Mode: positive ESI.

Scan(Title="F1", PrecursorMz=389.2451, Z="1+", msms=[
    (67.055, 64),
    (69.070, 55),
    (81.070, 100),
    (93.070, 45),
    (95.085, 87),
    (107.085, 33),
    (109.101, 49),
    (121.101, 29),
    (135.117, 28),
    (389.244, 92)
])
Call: Small ions: 109.101 C8H13+, 107.085 C8H11+, 95.085 C7H11+, 93.070 C7H9+, 81.070 C6H9+, 69.070 C5H9+, 67.055 C5H7+. Formula candidates: C20H38O5P+ 0.17. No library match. RT = 337 s

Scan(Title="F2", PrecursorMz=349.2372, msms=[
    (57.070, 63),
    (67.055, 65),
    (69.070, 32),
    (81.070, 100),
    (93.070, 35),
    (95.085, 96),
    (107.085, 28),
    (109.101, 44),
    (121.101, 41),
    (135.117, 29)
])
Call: Ion formula C21H33O4+; adduct and structure open. A better scan would help confirm this. (p = 0.98). RT = 340 s.
Peak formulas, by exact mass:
- m/z 109.101 C8H13+
- m/z 107.085 C8H11+
- m/z 95.085 C7H11+
- m/z 93.070 C7H9+
- m/z 81.070 C6H9+
- m/z 69.070 C5H9+
- m/z 67.055 C5H7+
- m/z 57.070 C4H9+

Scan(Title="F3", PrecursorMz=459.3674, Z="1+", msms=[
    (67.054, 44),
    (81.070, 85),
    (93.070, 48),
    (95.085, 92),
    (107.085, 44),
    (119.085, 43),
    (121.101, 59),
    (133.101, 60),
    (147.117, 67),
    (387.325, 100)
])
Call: A weak lead: FA 26:1;O4, C26H50O6, [M+H]+. (p = 0.56). RT = 341 s.
Peak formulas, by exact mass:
- m/z 387.325 C26H43O2+ loss of H8O4
- m/z 119.085 C9H11+
- m/z 107.085 C8H11+
- m/z 95.085 C7H11+
- m/z 93.070 C7H9+
- m/z 81.070 C6H9+
- m/z 67.054 C5H7+

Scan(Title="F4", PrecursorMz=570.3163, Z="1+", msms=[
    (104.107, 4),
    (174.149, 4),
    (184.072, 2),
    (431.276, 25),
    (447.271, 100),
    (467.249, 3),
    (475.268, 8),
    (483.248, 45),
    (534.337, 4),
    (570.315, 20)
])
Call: Formula candidates: C27H50NNaO8P+ 0.43. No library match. RT = 341 s

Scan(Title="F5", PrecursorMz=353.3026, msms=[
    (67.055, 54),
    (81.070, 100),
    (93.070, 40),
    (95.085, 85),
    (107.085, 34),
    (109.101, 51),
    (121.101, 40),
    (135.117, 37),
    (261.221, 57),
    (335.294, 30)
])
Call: Small ions: 109.101 C8H13+, 107.085 C8H11+, 95.085 C7H11+, 93.070 C7H9+, 81.070 C6H9+, 67.055 C5H7+. Formula: undetermined. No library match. RT = 342 s

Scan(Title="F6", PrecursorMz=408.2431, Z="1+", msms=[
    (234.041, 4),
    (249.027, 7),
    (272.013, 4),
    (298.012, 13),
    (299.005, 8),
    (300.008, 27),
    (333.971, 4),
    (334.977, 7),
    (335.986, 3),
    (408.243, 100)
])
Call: Formula: undetermined. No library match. RT = 342 s

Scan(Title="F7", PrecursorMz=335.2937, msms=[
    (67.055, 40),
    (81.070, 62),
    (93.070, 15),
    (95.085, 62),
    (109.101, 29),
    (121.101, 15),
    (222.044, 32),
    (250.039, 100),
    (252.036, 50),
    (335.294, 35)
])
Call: Ion formula C22H39O2+; adduct and structure open. (p = 0.94). RT = 343 s.
Peak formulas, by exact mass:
- m/z 335.294 C22H39O2+ precursor
- m/z 109.101 C8H13+
- m/z 95.085 C7H11+
- m/z 93.070 C7H9+
- m/z 81.070 C6H9+
- m/z 67.055 C5H7+

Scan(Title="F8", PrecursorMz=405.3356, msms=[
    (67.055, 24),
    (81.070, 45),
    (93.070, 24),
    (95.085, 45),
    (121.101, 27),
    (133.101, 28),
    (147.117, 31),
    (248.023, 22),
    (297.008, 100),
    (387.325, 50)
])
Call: Ion formula C26H45O3+; adduct and structure open. (p = 0.99). RT = 343 s.
Peak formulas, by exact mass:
- m/z 387.325 C26H43O2+ loss of H2O
- m/z 95.085 C7H11+
- m/z 93.070 C7H9+
- m/z 81.070 C6H9+
- m/z 67.055 C5H7+

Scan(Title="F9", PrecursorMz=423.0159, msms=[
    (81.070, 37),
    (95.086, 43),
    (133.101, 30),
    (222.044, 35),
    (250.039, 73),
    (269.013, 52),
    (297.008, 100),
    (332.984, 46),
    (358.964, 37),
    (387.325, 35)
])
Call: Best ion formula, uncertain: C17H18Cl3O6+. This ion alone may not settle the call. (p = 0.71). RT = 343 s.
Peak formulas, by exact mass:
- m/z 358.964 C15H10Cl3O4+ loss of C2H8O2
- m/z 332.984 C14H12Cl3O3+ loss of C3H6O3
- m/z 297.008 C14H11Cl2O3+ loss of C3H7ClO3
- m/z 269.013 C13H11Cl2O2+ loss of C4H7ClO4
- m/z 250.039 C13H11ClO3+•
- m/z 222.044 C12H11ClO2+•
- m/z 95.086 C7H11+
- m/z 81.070 C6H9+

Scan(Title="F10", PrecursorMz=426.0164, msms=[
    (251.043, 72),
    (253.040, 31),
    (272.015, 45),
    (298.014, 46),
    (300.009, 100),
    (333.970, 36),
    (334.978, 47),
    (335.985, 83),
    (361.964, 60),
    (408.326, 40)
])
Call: Formula: undetermined. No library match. RT = 346 s

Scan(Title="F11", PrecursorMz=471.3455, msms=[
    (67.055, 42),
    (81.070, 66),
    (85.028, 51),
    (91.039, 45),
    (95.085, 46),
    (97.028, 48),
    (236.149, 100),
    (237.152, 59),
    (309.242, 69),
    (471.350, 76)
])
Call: Small ions: 97.028 C5H5O2+, 95.085 C7H11+, 91.039 C3H7O3+, 85.028 C4H5O2+, 81.070 C6H9+, 67.055 C5H7+. Formula: undetermined. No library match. RT = 347 s

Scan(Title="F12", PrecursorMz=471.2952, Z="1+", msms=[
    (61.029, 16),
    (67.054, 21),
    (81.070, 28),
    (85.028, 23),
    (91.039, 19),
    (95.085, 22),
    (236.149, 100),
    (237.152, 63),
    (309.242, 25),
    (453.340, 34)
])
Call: The ion at 236.149 would be the monomer if this is a proton-bound dimer. Precursor loses C6H10O5 to 309.242. Small ions: 95.085 C7H11+, 91.039 C3H7O3+, 85.028 C4H5O2+, 81.070 C6H9+, 67.054 C5H7+, 61.029 C2H5O2+. Formula: undetermined. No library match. RT = 348 s

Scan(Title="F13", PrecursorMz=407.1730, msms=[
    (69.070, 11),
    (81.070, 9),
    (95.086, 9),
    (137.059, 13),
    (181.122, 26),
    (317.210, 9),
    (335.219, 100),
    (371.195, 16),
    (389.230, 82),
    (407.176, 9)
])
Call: Precursor loses HCl to 371.195. Small ions: 95.086 C7H11+, 81.070 C6H9+, 69.070 C5H9+. Formula: undetermined. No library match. RT = 355 s

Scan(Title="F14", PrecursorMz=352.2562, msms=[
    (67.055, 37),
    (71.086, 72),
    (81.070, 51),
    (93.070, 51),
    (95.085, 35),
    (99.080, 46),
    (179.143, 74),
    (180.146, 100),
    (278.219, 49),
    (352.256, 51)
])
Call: Ion formula C21H35O4+; adduct and structure open. The selected precursor is its M+1 isotope peak. (p = 0.98). RT = 360 s

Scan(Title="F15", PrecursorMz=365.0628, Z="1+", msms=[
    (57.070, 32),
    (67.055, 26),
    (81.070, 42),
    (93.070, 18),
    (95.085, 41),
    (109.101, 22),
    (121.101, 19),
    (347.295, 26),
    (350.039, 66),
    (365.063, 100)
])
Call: Ion formula C18H14NaO7+; adduct and structure open. This ion alone may not settle the call. RT = 368 s

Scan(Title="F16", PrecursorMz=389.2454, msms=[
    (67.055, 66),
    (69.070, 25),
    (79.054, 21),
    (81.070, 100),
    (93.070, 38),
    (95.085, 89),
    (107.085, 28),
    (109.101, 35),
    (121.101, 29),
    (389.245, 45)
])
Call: Small ions: 109.101 C8H13+, 107.085 C8H11+, 95.085 C7H11+, 93.070 C7H9+, 81.070 C6H9+, 79.054 C6H7+, 69.070 C5H9+, 67.055 C5H7+. Formula: undetermined. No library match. RT = 368 s

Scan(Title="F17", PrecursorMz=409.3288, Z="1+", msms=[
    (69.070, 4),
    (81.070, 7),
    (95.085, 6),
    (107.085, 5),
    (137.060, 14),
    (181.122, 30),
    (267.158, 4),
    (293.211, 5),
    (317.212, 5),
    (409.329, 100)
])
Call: Small ions: 137.060 C8H9O2+, 107.085 C8H11+, 95.085 C7H11+, 81.070 C6H9+, 69.070 C5H9+. Formula: undetermined. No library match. RT = 377 s

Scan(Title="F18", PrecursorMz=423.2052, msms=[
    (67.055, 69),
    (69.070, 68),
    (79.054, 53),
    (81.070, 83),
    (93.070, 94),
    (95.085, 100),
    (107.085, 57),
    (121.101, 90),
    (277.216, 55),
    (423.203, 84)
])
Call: Small ions: 107.085 C8H11+, 95.085 C7H11+, 93.070 C7H9+, 81.070 C6H9+, 79.054 C6H7+, 69.070 C5H9+, 67.055 C5H7+. Formula: undetermined. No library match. RT = 382 s

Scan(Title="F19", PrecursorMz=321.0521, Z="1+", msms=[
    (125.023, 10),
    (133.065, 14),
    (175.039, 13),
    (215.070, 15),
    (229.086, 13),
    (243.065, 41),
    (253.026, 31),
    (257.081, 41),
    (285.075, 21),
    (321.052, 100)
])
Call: Likely formula C16H13ClO5 ([M+H]+, ion C16H14ClO5+). (p = 0.77). RT = 384 s.
Peak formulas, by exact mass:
- m/z 321.052 C16H14ClO5+ precursor
- m/z 285.075 C16H13O5+ loss of HCl
- m/z 257.081 C15H13O4+ loss of CHClO
- m/z 253.026 C12H10ClO4+ loss of C4H4O
- m/z 243.065 C14H11O4+ loss of C2H3ClO
- m/z 229.086 C14H13O3+ loss of C2HClO2
- m/z 215.070 C13H11O3+ loss of C3H3ClO2
- m/z 175.039 C10H7O3+ loss of C6H7ClO2
- m/z 133.065 C9H9O+ loss of C7H5ClO4
- m/z 125.023 C6H5O3+ loss of C10H9ClO2

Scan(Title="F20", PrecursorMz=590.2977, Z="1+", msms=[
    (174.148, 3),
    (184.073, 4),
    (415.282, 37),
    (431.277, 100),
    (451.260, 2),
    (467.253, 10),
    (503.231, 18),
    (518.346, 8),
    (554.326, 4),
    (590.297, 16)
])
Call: Formula candidates: C26H51NNaO8P2+ 0.54. The first would be C26H51NO8P2 as [M+Na]+. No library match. RT = 386 s

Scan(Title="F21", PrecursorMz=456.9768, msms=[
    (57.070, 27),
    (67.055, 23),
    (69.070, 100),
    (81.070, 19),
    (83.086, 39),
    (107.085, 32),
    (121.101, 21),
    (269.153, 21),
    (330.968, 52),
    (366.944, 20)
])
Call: Small ions: 107.085 C8H11+, 83.086 C6H11+, 81.070 C6H9+, 69.070 C5H9+, 67.055 C5H7+, 57.070 C4H9+. Formula: undetermined. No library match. RT = 387 s

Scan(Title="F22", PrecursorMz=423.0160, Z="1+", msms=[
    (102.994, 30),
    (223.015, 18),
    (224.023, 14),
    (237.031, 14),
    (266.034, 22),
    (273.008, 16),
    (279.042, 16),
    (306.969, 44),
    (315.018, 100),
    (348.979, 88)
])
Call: Likely metal adduct ion. (p = 0.52). RT = 387 s

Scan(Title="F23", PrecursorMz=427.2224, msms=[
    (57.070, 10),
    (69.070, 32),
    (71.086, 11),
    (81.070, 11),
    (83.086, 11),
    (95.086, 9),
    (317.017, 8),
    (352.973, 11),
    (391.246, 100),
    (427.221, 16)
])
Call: Precursor loses HCl to 391.246. Small ions: 95.086 C7H11+, 83.086 C6H11+, 81.070 C6H9+, 71.086 C5H11+, 69.070 C5H9+, 57.070 C4H9+. Formula: undetermined. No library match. RT = 389 s

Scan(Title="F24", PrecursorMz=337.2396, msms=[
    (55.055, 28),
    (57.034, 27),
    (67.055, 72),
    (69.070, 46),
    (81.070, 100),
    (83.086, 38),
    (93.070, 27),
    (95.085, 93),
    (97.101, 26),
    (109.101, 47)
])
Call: Small ions: 109.101 C8H13+, 97.101 C7H13+, 95.085 C7H11+, 93.070 C7H9+, 83.086 C6H11+, 81.070 C6H9+, 69.070 C5H9+, 67.055 C5H7+, 57.034 C3H5O+. Formula candidates: C17H37O4S+ 0.13. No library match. RT = 390 s

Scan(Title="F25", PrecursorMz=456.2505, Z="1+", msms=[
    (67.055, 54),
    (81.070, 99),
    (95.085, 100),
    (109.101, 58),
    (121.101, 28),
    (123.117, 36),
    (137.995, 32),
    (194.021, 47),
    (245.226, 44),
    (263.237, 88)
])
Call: Formula candidates: C23H39NO6P+ 0.57. Under C23H39NO6P+: fragments: 263.237 C18H31O+, 245.226 C18H29+, 194.021 C5H9NO5P+, 137.995 C2H5NO4P+, 109.101 C8H13+, 95.085 C7H11+, 81.070 C6H9+, 67.055 C5H7+. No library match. RT = 392 s

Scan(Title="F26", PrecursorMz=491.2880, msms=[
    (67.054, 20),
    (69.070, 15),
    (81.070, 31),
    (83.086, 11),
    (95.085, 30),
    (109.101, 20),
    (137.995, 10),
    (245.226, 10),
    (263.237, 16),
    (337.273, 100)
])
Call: Small ions: 109.101 C8H13+, 95.085 C7H11+, 83.086 C6H11+, 81.070 C6H9+, 69.070 C5H9+, 67.054 C5H7+. Formula candidates: C23H44N2O7P+ 0.20. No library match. RT = 393 s

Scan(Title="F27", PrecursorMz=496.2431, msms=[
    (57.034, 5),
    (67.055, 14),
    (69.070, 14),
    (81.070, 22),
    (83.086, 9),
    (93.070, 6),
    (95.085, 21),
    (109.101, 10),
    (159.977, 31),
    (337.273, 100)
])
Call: Formula candidates: C23H40NNaO7P+ 0.55. The first would be C23H40NO7P as [M+Na]+. Under C23H40NNaO7P+: fragment formulas: 337.273 C21H37O3+, 159.977 C2H4NNaO4P+, 109.101 C8H13+, 95.085 C7H11+, 93.070 C7H9+, 83.086 C6H11+, 81.070 C6H9+, 69.070 C5H9+, 67.055 C5H7+, 57.034 C3H5O+. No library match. RT = 393 s

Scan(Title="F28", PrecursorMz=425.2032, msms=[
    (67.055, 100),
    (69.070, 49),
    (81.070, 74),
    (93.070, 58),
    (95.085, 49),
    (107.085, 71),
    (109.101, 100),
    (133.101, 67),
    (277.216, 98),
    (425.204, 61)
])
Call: Small ions: 109.101 C8H13+, 107.085 C8H11+, 95.085 C7H11+, 93.070 C7H9+, 81.070 C6H9+, 69.070 C5H9+, 67.055 C5H7+. Formula candidates: C19H29N4O7+ 0.13. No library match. RT = 395 s

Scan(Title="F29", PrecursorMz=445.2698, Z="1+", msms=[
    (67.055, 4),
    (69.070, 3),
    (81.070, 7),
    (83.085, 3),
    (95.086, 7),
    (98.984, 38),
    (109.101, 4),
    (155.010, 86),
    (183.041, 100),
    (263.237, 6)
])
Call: Small ions: 95.086 C7H11+, 81.070 C6H9+. Formula candidates: C23H42O6P+ 0.19. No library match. RT = 400 s

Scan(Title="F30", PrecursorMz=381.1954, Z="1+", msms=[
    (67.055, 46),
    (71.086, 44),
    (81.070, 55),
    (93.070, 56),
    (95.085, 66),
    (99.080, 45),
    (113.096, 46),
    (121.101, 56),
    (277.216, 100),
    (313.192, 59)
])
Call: Small ions: 113.096 C7H13O+, 99.080 C6H11O+, 95.085 C7H11+, 93.070 C7H9+, 81.070 C6H9+, 71.086 C5H11+, 67.055 C5H7+. Formula: undetermined. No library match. RT = 405 s

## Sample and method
Source given for the study: environmental samples
Mass spectrometer: Q Exactive
Study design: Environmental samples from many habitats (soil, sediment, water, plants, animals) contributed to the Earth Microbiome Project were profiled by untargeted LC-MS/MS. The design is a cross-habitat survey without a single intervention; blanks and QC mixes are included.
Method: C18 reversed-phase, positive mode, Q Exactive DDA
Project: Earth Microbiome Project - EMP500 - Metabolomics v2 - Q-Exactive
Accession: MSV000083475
